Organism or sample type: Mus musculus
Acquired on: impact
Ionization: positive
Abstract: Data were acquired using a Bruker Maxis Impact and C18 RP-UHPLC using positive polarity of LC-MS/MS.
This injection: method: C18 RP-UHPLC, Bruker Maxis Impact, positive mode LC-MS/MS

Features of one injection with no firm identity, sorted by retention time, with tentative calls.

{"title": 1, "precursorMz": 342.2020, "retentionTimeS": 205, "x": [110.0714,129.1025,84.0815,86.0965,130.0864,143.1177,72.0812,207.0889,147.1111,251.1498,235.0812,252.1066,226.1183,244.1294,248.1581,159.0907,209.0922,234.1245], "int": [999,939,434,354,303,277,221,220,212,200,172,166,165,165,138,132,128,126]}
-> Best ion formula, uncertain: C16H28N3O5+. This ion alone may not settle the call.
Fragment ions: 72.0812: C4H10N+ | 84.0815: C5H10N+ | 86.0965: C5H12N+ | 110.0714: C5H8N3+ | 130.0864: C6H12NO2+ | 143.1177: C7H15N2O+ | 159.0907: C10H11N2+ | 207.0889: C11H13NO3+• | 209.0922: C10H13N2O3+ | 226.1183: C10H16N3O3+ | 234.1245: C14H18O3+• | 244.1294: C10H18N3O4+

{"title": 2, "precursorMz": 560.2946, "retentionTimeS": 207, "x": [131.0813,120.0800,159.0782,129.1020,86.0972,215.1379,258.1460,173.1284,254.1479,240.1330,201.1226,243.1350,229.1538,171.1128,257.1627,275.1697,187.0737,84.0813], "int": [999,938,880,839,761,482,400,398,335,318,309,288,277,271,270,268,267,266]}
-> Fragments with one fitting formula: 173.1284 C8H17N2O2+, 171.1128 C8H15N2O2+, 131.0813 C5H11N2O2+, 84.0813 C5H10N+.

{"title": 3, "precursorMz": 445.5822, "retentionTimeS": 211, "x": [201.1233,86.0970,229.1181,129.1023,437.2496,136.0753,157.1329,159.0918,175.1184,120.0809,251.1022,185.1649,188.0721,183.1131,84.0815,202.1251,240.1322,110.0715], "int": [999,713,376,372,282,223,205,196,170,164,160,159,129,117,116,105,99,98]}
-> Fragments with one fitting formula: 159.0918 C10H11N2+, 136.0753 C8H10NO+, 110.0715 C5H8N3+.

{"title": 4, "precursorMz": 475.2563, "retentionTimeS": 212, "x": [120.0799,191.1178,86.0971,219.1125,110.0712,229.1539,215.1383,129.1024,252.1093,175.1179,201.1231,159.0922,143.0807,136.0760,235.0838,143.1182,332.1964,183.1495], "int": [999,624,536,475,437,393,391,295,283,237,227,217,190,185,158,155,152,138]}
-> Fragments with one fitting formula: 143.1182 C7H15N2O+, 143.0807 C6H11N2O2+, 136.0760 C8H10NO+, 110.0712 C5H8N3+.

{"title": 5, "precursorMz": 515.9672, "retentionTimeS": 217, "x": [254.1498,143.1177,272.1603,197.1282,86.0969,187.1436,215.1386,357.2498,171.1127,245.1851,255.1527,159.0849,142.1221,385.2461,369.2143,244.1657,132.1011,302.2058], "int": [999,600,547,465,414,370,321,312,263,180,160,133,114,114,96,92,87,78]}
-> Fragments with one fitting formula: 171.1127 C8H15N2O2+, 143.1177 C7H15N2O+, 86.0969 C5H12N+.

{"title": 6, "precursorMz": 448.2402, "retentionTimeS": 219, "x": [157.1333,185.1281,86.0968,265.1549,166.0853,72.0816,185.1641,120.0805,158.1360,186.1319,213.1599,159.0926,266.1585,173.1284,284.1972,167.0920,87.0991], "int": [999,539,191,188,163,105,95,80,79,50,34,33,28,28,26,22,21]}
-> Tentative formulas, best first: C18H34N5O8+, score 0.11. Fragments with one fitting formula: 157.1333 C8H17N2O+, 86.0968 C5H12N+.

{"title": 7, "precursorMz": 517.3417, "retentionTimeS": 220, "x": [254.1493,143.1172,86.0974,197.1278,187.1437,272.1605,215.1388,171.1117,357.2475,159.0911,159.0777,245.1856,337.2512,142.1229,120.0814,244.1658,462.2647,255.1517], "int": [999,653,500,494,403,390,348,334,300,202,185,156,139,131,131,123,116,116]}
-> Fragments with one fitting formula: 159.0911 C10H11N2+, 142.1229 C8H16NO+.

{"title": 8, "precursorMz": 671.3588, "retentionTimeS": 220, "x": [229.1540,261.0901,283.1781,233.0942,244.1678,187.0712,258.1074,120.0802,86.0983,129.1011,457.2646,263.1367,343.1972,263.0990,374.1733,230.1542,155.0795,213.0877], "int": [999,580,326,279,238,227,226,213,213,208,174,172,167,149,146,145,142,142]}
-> Unassigned.
